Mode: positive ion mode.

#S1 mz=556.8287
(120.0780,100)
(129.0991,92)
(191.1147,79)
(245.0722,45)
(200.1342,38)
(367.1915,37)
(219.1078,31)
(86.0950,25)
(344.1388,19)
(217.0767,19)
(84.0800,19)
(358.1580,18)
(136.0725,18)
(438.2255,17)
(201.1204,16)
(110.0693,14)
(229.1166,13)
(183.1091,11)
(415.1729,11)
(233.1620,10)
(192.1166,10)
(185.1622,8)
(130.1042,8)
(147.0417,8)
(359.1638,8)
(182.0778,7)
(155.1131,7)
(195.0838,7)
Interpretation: Fragments with one fitting formula: 86.0950 C5H12N+, 84.0800 C5H10N+. Possible markers: 86.0950 (leucine or isoleucine immonium), 84.0800 (lysine or pipecolate immonium). Observed at 3.4 min.

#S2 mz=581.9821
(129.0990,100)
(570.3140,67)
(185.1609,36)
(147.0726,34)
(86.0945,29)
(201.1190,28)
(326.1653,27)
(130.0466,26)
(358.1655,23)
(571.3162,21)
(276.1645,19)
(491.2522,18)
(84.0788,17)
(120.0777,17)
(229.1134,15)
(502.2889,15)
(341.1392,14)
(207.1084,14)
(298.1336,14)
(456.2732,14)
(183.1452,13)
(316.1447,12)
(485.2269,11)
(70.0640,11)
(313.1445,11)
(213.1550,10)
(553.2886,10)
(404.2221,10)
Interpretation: Fragments with one fitting formula: 86.0945 C5H12N+, 84.0788 C5H10N+, 70.0640 C4H8N+. Possible markers: 86.0945 (leucine or isoleucine immonium), 84.0788 (lysine or pipecolate immonium). Observed at 3.5 min.

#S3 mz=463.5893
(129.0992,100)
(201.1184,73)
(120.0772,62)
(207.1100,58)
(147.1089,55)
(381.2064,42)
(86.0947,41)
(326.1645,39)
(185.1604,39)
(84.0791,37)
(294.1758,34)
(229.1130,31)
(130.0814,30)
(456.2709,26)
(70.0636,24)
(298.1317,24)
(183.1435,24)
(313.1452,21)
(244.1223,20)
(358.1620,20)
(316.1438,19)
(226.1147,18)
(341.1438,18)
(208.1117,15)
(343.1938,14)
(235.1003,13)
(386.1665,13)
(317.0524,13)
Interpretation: Fragments with one fitting formula: 86.0947 C5H12N+, 84.0791 C5H10N+, 70.0636 C4H8N+. Possible markers: 86.0947 (leucine or isoleucine immonium), 84.0791 (lysine or pipecolate immonium), 70.0636 (proline immonium). Observed at 3.5 min.

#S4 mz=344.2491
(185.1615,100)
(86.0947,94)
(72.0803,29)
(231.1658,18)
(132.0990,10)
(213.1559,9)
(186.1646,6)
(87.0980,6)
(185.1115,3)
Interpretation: Fragments with one fitting formula: 86.0947 C5H12N+, 72.0803 C4H10N+. Possible markers: 86.0947 (leucine or isoleucine immonium). Observed at 3.3 min.

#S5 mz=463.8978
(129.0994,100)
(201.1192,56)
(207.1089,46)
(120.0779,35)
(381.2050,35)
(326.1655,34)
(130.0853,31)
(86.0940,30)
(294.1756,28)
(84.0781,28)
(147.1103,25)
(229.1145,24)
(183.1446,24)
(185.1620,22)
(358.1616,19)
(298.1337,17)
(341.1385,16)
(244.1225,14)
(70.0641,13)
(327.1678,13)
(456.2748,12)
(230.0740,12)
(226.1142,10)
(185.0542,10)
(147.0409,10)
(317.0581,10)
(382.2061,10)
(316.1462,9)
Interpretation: Fragments with one fitting formula: 147.1103 C6H15N2O2+, 70.0641 C4H8N+. Observed at 3.5 min.

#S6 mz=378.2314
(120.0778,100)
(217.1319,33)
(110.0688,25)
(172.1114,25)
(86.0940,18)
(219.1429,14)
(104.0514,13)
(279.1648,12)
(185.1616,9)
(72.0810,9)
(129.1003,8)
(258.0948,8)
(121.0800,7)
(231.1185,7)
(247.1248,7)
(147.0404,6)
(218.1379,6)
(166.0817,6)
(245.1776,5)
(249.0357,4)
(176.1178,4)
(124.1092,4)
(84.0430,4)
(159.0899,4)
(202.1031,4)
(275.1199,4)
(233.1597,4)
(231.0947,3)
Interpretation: Fragments with one fitting formula: 172.1114 C12H14N+, 72.0810 C4H10N+. Observed at 3.4 min.

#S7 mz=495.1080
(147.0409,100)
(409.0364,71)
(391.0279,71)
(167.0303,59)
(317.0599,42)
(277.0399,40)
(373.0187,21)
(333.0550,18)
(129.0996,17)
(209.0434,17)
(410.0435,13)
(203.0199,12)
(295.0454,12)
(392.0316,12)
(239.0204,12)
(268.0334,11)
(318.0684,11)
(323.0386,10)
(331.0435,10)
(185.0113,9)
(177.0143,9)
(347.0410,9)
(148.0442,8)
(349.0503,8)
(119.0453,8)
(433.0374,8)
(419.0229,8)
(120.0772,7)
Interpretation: Tentative composition C22H23O13+. This scan alone may not settle the call. Observed at 3.2 min.

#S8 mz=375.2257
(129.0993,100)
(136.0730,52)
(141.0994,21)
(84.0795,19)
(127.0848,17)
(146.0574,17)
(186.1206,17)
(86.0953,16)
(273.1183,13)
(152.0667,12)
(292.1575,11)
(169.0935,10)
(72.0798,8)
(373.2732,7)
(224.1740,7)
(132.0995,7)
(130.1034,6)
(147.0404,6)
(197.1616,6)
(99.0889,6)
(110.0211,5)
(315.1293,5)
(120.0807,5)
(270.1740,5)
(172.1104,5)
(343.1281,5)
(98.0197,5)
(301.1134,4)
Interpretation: Fragments with one fitting formula: 86.0953 C5H12N+, 84.0795 C5H10N+, 72.0798 C4H10N+. Possible markers: 86.0953 (leucine or isoleucine immonium), 84.0795 (lysine or pipecolate immonium). Observed at 3.3 min.

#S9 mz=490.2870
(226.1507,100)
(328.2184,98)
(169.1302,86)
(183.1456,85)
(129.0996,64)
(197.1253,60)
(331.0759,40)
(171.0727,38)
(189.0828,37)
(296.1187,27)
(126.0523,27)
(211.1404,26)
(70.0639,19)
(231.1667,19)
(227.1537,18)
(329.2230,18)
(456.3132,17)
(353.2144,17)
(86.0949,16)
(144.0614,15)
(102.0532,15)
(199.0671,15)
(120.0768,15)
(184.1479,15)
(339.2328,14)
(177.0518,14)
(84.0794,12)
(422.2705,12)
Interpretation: Fragments with one fitting formula: 102.0532 C4H8NO2+, 86.0949 C5H12N+, 84.0794 C5H10N+, 70.0639 C4H8N+. Possible markers: 86.0949 (leucine or isoleucine immonium), 70.0639 (proline immonium). Observed at 3.4 min.

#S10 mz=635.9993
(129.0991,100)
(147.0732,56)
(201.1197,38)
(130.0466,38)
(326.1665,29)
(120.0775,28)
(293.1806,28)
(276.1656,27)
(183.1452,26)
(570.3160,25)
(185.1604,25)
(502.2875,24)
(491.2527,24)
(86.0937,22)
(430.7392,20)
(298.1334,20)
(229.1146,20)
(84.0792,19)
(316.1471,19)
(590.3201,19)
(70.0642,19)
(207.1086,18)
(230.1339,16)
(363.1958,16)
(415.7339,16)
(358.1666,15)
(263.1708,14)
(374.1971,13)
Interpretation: Fragments with one fitting formula: 84.0792 C5H10N+, 70.0642 C4H8N+. Possible markers: 84.0792 (lysine or pipecolate immonium), 70.0642 (proline immonium). Observed at 3.5 min.

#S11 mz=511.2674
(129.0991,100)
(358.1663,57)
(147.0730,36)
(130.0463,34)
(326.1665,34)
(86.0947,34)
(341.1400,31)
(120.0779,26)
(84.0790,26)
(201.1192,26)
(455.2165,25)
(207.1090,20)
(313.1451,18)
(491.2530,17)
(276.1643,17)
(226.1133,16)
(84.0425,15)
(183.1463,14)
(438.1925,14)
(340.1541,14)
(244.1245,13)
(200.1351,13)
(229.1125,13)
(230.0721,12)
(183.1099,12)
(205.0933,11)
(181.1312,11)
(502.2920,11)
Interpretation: Fragments with one fitting formula: 86.0947 C5H12N+, 84.0790 C5H10N+. Possible markers: 86.0947 (leucine or isoleucine immonium), 84.0790 (lysine or pipecolate immonium). Observed at 3.4 min.

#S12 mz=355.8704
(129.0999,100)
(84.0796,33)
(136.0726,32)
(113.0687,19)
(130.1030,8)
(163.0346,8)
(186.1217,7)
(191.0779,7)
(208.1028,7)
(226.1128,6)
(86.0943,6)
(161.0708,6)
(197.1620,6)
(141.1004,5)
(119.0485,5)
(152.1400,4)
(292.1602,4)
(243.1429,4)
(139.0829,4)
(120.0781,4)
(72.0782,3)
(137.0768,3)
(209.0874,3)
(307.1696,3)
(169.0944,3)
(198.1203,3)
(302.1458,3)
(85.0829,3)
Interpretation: Fragments with one fitting formula: 86.0943 C5H12N+, 84.0796 C5H10N+. Possible markers: 84.0796 (lysine or pipecolate immonium). Observed at 3.3 min.

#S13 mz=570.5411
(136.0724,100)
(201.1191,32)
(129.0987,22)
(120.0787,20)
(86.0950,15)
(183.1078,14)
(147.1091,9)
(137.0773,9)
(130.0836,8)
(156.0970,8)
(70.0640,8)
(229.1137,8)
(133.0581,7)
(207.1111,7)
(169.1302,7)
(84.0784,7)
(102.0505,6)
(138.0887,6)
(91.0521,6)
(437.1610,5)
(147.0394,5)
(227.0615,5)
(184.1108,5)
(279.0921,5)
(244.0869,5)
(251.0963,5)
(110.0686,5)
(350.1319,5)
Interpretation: Fragments with one fitting formula: 86.0950 C5H12N+, 70.0640 C4H8N+. Possible markers: 86.0950 (leucine or isoleucine immonium). Observed at 3.5 min.

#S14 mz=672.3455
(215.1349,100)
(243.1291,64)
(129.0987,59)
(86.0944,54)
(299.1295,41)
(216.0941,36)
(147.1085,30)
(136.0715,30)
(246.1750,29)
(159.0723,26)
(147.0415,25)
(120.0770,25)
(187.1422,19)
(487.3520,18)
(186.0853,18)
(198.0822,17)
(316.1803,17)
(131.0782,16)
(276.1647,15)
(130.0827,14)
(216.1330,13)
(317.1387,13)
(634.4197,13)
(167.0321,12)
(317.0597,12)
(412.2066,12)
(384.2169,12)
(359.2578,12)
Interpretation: Fragments with one fitting formula: 86.0944 C5H12N+. Possible markers: 86.0944 (leucine or isoleucine immonium). Observed at 3.4 min.

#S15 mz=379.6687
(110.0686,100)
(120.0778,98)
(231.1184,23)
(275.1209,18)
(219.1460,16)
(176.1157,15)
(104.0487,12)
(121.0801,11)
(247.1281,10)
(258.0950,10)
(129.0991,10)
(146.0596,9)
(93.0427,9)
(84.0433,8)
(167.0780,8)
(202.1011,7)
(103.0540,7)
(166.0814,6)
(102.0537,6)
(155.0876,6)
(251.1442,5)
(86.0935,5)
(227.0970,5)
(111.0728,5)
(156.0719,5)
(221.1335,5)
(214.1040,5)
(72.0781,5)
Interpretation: Fragments with one fitting formula: 103.0540 C8H7+, 102.0537 C4H8NO2+. Observed at 3.5 min.

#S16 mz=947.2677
(331.0759,100)
(332.0792,19)
(493.1260,18) <C30H21O7+>
(785.2167,17) <C38H41O18+ (C6H10O5 lost)>
(947.2676,10) <C44H51O23+ (precursor)>
(786.2220,7)
(494.1301,5)
(317.0599,5)
(333.0817,3)
(301.0652,3)
(293.0965,2)
Interpretation: Tentatively Malvidin-3-(p-coumaroyl)-rutinoside-5-glucoside, COc1cc(-c2[o+]c3cc(O)cc(OC4OC(CO)C(O)C(O)C4O)c3cc2OC2OC(COC3OC(C)C(OC(=O)C=Cc4ccc(O)cc4)C(O)C3O)C(O)C(O)C2O)cc(OC)c1O or a related isomer (C44H51O23, [M]+). Class: Flavonoids. Observed at 3.4 min.
Structure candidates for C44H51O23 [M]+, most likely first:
Malvidin-3-(p-coumaroyl)-rutinoside-5-glucoside, COc1cc(-c2[o+]c3cc(O)cc(OC4OC(CO)C(O)C(O)C4O)c3cc2OC2OC(COC3OC(C)C(OC(=O)C=Cc4ccc(O)cc4)C(O)C3O)C(O)C(O)C2O)cc(OC)c1O 52%
COc1cc(-c2[o+]c3cc(O)cc(OC4OC(CO)C(O)C(O)C4O)c3cc2OC2OC(COC3OC(C)C(O)C(O)C3O)C(O)C(OC(=O)C=Cc3ccc(O)cc3)C2O)cc(OC)c1O 4%
something else 44%

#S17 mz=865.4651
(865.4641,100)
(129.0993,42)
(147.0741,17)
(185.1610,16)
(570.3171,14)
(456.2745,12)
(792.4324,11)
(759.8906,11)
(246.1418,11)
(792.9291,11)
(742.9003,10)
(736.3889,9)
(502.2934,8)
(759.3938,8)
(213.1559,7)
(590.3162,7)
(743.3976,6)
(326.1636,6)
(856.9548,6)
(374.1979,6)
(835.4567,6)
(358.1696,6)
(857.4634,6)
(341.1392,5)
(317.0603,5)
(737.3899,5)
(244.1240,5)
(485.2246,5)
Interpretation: Neutral losses: CH2O to 835.4567. Fragments with one fitting formula: 147.0741 C5H11N2O3+. Observed at 3.4 min.

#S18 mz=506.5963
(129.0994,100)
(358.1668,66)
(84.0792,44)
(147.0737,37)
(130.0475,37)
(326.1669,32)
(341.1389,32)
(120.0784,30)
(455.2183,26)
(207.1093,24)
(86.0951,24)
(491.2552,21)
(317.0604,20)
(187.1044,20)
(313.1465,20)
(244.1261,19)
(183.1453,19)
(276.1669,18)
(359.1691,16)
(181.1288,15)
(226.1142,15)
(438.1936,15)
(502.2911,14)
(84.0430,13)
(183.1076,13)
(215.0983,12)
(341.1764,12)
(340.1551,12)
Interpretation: Fragments with one fitting formula: 86.0951 C5H12N+, 84.0792 C5H10N+. Possible markers: 86.0951 (leucine or isoleucine immonium), 84.0792 (lysine or pipecolate immonium). Observed at 3.2 min.

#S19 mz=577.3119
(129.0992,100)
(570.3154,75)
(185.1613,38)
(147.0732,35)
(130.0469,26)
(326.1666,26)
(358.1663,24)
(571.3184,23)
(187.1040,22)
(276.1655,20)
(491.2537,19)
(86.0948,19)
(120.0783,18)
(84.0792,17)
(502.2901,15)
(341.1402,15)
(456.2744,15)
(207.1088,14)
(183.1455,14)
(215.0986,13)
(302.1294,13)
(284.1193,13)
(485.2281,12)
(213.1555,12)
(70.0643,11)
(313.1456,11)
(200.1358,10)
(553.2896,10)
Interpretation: Fragments with one fitting formula: 86.0948 C5H12N+, 84.0792 C5H10N+, 70.0643 C4H8N+. Possible markers: 86.0948 (leucine or isoleucine immonium), 84.0792 (lysine or pipecolate immonium). Observed at 3.4 min.

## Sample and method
Organism: Solanum tuberosum
Instrument: maXis
Preparation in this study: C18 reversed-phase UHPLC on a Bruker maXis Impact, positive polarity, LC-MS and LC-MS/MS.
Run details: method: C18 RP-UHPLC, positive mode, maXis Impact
Title: Food potato 2018
Tags: Food, potato
